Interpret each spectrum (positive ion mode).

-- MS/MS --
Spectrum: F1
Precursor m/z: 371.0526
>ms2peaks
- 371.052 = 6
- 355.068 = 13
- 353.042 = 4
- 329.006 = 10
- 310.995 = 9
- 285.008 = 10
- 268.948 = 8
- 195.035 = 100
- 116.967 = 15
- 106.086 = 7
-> Likely metal adduct ion. This scan alone may not settle the call. (p = 0.72). RT 19.0 min.

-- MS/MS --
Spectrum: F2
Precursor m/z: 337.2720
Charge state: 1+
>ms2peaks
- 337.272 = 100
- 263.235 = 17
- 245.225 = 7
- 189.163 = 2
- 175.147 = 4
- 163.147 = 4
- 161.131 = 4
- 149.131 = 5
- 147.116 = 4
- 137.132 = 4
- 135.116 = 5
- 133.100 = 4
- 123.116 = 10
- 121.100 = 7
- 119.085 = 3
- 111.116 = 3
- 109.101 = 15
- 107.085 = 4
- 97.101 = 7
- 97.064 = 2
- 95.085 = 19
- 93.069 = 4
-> Likely the lipid MG 18:2 (C21H38O4, [M+H-H2O]+). (p = 0.72). RT 19.0 min.

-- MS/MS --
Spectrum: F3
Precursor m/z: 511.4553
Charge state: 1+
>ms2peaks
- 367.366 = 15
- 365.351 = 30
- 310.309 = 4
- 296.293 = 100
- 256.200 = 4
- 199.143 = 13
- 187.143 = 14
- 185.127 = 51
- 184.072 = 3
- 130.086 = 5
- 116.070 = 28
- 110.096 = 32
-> Fragments with one fitting formula: 130.086 C6H12NO2+, 116.070 C5H10NO2+, 110.096 C7H12N+. Tentative formulas, best first: C29H59N4O3+ (97% of fragment height). If right, neutral C29H58N4O3, [M+H]+. RT 20.1 min.

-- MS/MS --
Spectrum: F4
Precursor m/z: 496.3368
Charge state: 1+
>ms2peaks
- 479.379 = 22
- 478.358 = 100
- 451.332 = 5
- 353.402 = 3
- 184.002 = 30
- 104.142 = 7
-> Best ion formula, uncertain: C24H51NO7P+. Some main peaks are unassigned, so the spectrum may be mixed. RT 20.2 min.

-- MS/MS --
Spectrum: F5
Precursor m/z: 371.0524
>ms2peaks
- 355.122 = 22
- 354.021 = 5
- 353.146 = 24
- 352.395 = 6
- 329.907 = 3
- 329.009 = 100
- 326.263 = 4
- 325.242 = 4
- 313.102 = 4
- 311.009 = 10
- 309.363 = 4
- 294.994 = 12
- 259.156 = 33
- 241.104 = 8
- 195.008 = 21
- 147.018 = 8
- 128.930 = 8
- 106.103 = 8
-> Likely metal adduct ion. This scan alone may not settle the call. (p = 0.72). RT 20.3 min.

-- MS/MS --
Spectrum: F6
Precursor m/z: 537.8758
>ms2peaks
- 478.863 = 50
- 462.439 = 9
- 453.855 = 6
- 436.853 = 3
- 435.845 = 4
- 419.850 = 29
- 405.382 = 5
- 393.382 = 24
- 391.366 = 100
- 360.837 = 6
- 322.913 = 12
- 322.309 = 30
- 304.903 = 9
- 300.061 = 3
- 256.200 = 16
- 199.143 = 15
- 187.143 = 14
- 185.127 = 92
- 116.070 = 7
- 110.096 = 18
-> Fragments with one fitting formula: 116.070 C5H10NO2+, 110.096 C7H12N+. RT 21.0 min.

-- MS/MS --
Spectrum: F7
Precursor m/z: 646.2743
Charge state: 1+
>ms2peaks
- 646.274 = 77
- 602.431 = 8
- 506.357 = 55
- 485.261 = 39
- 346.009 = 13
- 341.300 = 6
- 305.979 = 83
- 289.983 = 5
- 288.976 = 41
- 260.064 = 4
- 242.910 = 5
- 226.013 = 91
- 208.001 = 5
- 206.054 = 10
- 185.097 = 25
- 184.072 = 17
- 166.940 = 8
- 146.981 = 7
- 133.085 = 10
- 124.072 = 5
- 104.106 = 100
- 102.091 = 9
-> Fragments with one fitting formula: 133.085 C6H13O3+, 104.106 C5H14NO+, 102.091 C5H12NO+. Tentative formulas, best first: C28H50NNaO10PS+ (86% of fragment height). RT 21.1 min.

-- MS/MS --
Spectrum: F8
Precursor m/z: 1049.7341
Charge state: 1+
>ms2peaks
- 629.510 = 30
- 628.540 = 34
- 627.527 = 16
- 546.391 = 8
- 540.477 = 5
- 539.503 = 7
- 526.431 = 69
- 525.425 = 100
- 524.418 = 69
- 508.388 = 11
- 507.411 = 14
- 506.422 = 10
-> Composition C52H109N2O14P2+; not identified further. What was isolated is the M+2 isotope of that ion. RT 21.3 min.

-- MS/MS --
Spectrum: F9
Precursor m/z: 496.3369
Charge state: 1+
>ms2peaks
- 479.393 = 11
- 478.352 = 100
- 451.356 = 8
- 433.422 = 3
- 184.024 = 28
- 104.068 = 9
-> Best ion formula, uncertain: C24H51NO7P+. Some main peaks are unassigned, so the spectrum may be mixed. RT 21.4 min.

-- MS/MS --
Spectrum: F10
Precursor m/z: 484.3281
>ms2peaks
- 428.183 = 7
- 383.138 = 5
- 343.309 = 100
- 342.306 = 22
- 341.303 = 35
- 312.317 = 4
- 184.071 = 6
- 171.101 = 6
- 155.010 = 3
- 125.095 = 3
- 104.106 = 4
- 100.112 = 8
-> Mass differences fit C2H8NO4P to 343.309. Fragments with one fitting formula: 171.101 C9H15O3+, 100.112 C6H14N+. RT 21.7 min.

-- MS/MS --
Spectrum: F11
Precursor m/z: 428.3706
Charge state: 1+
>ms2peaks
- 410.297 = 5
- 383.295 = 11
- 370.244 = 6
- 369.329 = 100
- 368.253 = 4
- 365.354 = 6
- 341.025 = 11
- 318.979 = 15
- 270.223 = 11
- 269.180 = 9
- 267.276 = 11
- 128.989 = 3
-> Best ion formula, uncertain: C25H50NO4+. Some main peaks are unassigned, so the spectrum may be mixed. RT 21.8 min.

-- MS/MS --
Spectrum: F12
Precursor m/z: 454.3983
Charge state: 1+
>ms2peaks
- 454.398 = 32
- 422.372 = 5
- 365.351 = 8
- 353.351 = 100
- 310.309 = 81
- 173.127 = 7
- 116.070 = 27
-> Best ion formula, uncertain: C26H52N3O3+. (p = 0.79). RT 22.4 min.

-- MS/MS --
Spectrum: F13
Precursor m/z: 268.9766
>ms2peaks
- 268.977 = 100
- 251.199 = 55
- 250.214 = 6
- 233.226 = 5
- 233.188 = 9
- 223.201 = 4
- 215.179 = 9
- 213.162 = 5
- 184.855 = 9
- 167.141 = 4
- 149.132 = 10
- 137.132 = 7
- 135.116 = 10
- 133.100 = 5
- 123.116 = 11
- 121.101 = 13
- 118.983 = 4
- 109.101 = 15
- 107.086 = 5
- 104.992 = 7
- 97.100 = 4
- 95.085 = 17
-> Not annotated. RT 22.5 min.

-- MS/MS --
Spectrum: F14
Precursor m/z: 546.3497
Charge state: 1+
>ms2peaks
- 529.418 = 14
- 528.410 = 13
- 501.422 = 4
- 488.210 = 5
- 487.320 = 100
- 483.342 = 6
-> Composition C26H54NNaO7P+; not identified further. This scan alone may not settle the call. RT 22.6 min.

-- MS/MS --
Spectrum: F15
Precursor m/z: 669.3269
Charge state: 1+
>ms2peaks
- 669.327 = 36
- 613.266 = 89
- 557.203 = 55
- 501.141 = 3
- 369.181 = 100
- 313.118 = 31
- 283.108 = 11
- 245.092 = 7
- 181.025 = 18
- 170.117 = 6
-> Mass differences fit C4H8 to 613.266. Fragments with one fitting formula: 170.117 C9H16NO2+. Tentative formulas, best first: C41H46N2NaO5+ (98% of fragment height). RT 22.6 min.

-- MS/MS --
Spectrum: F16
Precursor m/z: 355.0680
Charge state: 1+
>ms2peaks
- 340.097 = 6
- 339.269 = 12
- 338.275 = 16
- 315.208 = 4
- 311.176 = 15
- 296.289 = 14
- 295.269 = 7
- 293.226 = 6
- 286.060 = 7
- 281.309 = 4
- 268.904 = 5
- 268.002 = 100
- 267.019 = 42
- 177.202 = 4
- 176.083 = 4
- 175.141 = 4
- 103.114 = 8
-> Likely siloxane background ion. This scan alone may not settle the call. (p = 0.93). RT 22.7 min.

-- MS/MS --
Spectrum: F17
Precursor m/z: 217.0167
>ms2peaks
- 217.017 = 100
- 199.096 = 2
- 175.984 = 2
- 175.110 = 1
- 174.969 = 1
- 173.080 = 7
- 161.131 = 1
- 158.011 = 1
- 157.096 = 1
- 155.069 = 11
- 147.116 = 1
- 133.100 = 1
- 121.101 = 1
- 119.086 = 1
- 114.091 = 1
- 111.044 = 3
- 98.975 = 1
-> Mass differences fit C3H6 to 174.969. Fragments with one fitting formula: 111.044 C6H7O2+. RT 23.2 min.

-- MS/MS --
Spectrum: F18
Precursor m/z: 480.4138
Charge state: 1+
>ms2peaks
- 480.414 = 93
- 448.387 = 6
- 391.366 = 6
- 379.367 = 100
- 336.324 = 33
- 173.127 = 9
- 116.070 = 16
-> Fragments with one fitting formula: 173.127 C8H17N2O2+, 116.070 C5H10NO2+. Tentative formulas, best first: C28H54N3O3+ (96% of fragment height). RT 23.3 min.

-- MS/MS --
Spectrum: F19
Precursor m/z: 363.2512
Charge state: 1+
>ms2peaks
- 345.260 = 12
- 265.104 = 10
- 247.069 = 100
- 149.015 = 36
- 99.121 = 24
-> Composition C22H35O4+; not identified further. This scan alone may not settle the call. Some main peaks are unassigned, so the spectrum may be mixed. RT 23.9 min.

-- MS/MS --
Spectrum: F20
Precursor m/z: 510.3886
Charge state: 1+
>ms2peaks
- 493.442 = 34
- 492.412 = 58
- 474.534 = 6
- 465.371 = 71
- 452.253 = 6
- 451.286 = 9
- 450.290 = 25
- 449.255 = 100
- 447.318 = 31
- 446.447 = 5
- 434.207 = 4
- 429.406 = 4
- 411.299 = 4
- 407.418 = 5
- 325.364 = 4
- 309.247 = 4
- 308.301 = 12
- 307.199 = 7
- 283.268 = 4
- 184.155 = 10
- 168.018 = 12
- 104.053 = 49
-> Composition C26H57NO6P+; not identified further. This scan alone may not settle the call. Some main peaks are unassigned, so the spectrum may be mixed. RT 24.1 min.

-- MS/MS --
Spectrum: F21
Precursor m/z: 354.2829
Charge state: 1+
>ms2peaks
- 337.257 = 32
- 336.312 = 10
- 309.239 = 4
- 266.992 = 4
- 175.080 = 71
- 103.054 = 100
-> Mass differences fit NH3 to 337.257. Fragments with one fitting formula: 103.054 C8H7+. RT 24.3 min.

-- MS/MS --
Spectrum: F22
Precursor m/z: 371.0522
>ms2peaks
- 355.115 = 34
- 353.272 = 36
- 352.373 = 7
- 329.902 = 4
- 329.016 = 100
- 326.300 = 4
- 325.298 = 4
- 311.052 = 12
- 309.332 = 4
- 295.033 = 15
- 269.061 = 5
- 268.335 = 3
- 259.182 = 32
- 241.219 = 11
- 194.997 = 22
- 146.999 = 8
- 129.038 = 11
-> Likely metal adduct ion. This scan alone may not settle the call. (p = 0.76). RT 24.7 min.

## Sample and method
Organism or sample type: Mus musculus
MS platform: LTQ Orbitrap Velos Pro
Material: lung
Method: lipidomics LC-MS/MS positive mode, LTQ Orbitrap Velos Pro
Time: 4 days
Dataset: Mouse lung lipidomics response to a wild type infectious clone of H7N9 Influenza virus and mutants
